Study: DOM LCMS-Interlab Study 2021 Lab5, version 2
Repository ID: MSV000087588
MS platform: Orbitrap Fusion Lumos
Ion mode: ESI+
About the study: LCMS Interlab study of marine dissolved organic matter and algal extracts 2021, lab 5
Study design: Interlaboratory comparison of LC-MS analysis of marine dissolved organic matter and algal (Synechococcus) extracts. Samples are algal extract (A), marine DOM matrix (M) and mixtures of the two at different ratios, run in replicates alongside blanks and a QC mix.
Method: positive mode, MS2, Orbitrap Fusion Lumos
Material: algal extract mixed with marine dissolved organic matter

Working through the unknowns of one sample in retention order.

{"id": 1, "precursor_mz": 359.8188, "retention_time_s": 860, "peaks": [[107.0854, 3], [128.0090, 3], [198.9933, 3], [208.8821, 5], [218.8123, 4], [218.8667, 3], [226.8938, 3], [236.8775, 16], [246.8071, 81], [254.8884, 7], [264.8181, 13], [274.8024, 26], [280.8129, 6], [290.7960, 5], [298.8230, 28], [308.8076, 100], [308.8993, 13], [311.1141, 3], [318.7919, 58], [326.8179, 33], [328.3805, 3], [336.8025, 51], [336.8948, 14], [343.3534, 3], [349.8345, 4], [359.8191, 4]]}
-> Likely inorganic or metal-containing ion. (p = 0.80)

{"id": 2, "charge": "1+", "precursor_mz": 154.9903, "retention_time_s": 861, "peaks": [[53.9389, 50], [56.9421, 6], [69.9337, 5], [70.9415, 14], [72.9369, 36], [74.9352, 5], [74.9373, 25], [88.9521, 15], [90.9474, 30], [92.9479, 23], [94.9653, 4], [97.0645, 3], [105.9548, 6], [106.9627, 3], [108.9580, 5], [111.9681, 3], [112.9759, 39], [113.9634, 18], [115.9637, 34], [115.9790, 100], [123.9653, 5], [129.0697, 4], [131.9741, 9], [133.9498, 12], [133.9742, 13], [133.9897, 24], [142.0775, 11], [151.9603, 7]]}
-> Likely inorganic or metal-containing ion. (p = 0.80)

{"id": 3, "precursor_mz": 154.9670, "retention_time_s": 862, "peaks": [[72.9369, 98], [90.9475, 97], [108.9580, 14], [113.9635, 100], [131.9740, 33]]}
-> Likely inorganic or metal-containing ion. (p = 0.80)

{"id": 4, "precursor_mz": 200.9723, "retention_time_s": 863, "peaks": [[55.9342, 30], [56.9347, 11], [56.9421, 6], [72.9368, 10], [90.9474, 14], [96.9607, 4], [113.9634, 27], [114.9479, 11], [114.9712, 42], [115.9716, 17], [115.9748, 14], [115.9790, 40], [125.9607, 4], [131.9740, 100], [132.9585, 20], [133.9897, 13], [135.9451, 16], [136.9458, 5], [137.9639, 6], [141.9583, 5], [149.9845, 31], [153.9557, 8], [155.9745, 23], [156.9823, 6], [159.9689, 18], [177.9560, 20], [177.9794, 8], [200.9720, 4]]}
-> Likely inorganic or metal-containing ion. (p = 0.80)

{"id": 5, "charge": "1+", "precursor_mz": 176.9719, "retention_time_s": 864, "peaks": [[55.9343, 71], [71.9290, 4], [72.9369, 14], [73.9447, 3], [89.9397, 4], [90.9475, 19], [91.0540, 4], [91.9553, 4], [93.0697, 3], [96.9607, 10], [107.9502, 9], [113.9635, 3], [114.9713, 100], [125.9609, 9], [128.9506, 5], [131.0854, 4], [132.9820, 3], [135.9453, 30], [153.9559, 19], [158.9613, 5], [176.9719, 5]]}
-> Likely inorganic or metal-containing ion. (p = 0.80)

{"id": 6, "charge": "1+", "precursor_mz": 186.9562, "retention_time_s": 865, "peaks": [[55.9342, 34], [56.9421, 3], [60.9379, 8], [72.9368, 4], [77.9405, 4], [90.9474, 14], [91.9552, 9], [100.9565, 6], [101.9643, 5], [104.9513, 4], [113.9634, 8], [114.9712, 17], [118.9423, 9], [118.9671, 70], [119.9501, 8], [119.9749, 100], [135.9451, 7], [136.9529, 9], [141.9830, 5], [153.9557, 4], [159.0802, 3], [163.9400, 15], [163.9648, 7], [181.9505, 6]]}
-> Likely inorganic or metal-containing ion. (p = 0.80)

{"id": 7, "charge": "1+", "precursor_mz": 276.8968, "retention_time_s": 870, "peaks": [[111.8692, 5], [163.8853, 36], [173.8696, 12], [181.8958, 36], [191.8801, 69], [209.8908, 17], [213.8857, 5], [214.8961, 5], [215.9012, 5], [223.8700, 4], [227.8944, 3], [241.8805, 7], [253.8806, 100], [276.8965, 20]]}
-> Likely inorganic or metal-containing ion. (p = 0.80)

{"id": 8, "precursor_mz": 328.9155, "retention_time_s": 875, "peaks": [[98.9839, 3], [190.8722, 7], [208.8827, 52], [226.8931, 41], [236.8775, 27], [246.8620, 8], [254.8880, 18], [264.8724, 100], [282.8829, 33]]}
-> Likely inorganic or metal-containing ion. (p = 0.80)

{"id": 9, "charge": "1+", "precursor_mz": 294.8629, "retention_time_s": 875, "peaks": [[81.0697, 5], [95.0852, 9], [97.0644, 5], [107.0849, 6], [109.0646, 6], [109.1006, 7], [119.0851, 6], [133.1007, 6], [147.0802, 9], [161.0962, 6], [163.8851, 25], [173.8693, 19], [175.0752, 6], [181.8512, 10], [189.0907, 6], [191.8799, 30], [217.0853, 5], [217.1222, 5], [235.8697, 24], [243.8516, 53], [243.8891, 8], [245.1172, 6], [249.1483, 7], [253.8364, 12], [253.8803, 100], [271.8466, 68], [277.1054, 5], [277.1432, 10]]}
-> Likely inorganic or metal-containing ion. (p = 0.80)

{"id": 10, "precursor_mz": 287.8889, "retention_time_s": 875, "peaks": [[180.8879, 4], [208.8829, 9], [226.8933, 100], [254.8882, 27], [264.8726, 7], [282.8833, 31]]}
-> Likely inorganic or metal-containing ion. (p = 0.80)

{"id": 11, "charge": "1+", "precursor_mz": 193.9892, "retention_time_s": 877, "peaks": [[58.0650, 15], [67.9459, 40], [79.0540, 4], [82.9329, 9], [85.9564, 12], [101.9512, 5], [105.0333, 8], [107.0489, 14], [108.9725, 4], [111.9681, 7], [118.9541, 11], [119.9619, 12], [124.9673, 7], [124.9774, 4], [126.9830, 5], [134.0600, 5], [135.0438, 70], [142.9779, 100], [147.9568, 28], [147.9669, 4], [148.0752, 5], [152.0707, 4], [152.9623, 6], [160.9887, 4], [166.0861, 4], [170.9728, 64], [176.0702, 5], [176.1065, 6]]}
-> No formula scored well. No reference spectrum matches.

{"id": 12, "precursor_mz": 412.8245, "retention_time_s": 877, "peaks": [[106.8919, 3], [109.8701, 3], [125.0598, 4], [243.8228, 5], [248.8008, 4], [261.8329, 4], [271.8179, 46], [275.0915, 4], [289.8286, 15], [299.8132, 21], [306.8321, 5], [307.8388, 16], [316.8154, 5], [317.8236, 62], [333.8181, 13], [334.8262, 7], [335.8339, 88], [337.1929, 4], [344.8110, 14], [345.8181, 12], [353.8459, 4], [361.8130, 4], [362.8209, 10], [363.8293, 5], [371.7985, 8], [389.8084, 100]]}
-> Likely inorganic or metal-containing ion. (p = 0.80)

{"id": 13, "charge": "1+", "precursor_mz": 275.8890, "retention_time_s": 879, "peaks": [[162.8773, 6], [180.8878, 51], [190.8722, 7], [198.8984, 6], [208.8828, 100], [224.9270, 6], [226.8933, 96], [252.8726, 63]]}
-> Likely inorganic or metal-containing ion. (p = 0.80)

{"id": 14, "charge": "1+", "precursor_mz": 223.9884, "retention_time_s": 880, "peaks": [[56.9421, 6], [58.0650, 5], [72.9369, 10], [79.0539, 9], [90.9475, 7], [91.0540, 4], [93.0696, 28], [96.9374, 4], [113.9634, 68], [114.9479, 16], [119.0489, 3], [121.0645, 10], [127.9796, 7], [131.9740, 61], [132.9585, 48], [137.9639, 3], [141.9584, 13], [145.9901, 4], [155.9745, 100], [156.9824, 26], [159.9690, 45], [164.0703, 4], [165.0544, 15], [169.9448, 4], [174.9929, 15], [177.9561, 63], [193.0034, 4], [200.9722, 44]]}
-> Likely inorganic or metal-containing ion. (p = 0.80)

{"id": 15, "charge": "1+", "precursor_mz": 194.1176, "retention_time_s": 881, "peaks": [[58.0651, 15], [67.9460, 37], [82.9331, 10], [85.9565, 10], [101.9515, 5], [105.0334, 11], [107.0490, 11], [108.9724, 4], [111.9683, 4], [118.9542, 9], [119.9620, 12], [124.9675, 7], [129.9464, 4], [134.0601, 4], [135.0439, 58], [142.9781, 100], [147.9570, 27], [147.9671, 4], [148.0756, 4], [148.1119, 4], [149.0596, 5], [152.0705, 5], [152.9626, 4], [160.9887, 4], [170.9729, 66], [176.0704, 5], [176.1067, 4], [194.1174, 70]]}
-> Ion C11H16NO2+, likely [M+H]+ of C11H15NO2; structure open. Some main peaks are unassigned, so the spectrum may be mixed.

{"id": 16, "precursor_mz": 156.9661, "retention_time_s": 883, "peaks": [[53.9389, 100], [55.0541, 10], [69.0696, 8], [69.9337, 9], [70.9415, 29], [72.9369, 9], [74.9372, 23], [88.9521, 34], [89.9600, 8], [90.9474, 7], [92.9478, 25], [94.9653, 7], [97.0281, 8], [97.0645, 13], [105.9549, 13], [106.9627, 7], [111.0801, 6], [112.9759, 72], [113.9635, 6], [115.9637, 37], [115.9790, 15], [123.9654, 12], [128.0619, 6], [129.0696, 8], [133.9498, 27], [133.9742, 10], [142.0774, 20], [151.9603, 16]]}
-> Likely inorganic or metal-containing ion. A better scan would help confirm this. (p = 0.78)

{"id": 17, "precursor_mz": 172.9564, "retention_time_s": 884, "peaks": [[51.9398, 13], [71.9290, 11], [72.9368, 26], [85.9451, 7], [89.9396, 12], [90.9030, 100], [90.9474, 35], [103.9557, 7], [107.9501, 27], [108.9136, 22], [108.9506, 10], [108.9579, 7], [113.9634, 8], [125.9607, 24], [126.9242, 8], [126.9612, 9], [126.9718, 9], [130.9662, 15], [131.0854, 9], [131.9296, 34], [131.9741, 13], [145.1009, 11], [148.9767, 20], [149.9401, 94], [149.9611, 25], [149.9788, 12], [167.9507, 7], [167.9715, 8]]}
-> Likely inorganic or metal-containing ion. (p = 0.80)

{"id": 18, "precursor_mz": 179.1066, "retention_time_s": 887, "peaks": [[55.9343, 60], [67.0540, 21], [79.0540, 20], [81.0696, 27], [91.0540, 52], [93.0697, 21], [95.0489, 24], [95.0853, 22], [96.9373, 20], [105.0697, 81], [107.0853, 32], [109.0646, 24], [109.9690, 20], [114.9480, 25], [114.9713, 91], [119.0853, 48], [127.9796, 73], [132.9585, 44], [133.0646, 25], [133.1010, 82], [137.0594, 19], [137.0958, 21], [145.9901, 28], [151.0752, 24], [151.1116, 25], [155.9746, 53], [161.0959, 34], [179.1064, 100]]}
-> The ion is C11H15O2+. (p = 1.00).
Peak assignments: 67.0540 = C5H7+ | 79.0540 = C6H7+ | 81.0696 = C6H9+ (loss of C5H6O2) | 91.0540 = C7H7+ (loss of C4H8O2) | 93.0697 = C7H9+ (loss of C4H6O2) | 95.0489 = C6H7O+ (loss of C5H8O) | 95.0853 = C7H11+ (loss of C4H4O2) | 105.0697 = C8H9+ (loss of C3H6O2) | 107.0853 = C8H11+ (loss of C3H4O2) | 109.0646 = C7H9O+ (loss of C4H6O) | 119.0853 = C9H11+ (loss of C2H4O2) | 133.0646 = C9H9O+ (loss of C2H6O) | 133.1010 = C10H13+ (loss of CH2O2) | 137.0594 = C8H9O2+ (loss of C3H6) | 137.0958 = C9H13O+ (loss of C2H2O) | 151.0752 = C9H11O2+ (loss of C2H4) | 151.1116 = C10H15O+ (loss of CO) | 161.0959 = C11H13O+ (loss of H2O) | 179.1064 = C11H15O2+ (precursor)

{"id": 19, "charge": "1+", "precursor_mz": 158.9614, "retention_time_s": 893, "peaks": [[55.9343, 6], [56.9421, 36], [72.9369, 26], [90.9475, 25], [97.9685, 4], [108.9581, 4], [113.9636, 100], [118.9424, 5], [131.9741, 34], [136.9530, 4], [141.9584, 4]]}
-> Likely inorganic or metal-containing ion. (p = 0.80)
